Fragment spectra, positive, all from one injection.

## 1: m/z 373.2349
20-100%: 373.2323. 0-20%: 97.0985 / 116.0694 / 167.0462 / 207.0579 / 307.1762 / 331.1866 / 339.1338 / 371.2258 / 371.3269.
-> Tentative composition C21H34NaO4+. This scan alone may not settle the call. Observed at 413 s.

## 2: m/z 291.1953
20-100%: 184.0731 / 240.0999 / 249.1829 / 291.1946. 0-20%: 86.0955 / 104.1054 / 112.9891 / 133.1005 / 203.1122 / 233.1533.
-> Tentative composition C18H27O3+. Observed at 413 s.
Peak formulas, by exact mass: 133.1005 C10H13+; 233.1533 C15H21O2+ (loss of C3H6O); 249.1829 C16H25O2+ (loss of C2H2O); 291.1946 C18H27O3+ (precursor)

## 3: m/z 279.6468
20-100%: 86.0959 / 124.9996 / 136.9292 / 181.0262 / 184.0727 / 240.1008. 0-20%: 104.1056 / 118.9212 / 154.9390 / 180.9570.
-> Formula: undetermined. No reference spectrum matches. Observed at 411 s.

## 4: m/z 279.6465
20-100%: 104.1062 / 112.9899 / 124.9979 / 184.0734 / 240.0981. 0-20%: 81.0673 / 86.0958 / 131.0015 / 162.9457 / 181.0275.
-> Formula: undetermined. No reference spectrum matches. Observed at 412 s.

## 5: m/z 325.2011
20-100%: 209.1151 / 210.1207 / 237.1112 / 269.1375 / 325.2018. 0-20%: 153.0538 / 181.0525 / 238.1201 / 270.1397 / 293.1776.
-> Mass differences fit C4H8 to 269.1375. Small ions: 153.0538 C8H9O3+. Formula: undetermined. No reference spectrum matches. Observed at 407 s.

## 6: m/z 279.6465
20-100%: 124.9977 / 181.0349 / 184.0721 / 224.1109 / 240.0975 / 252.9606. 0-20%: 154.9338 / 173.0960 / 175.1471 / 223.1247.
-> Formula: undetermined. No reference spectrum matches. Observed at 413 s.

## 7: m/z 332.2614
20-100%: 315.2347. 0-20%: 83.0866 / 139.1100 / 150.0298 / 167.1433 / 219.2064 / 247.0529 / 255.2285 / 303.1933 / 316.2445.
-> Tentative composition C18H38NO2S+. Observed at 409 s.
Peak formulas, by exact mass: 315.2347 C18H35O2S+ (loss of NH3)

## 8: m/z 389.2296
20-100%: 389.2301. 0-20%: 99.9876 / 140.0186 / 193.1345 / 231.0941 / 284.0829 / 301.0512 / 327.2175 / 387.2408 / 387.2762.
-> Tentative composition C21H34NaO5+. This scan alone may not settle the call. Some main peaks are unassigned, so the spectrum may be mixed. Observed at 408 s.

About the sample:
Source: Homo sapiens
Mass spectrometer: maXis 4G
Preparation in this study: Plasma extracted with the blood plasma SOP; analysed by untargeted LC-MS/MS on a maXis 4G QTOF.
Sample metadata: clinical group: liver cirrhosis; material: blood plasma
Dataset: Nobel twin study blood plasma
Repository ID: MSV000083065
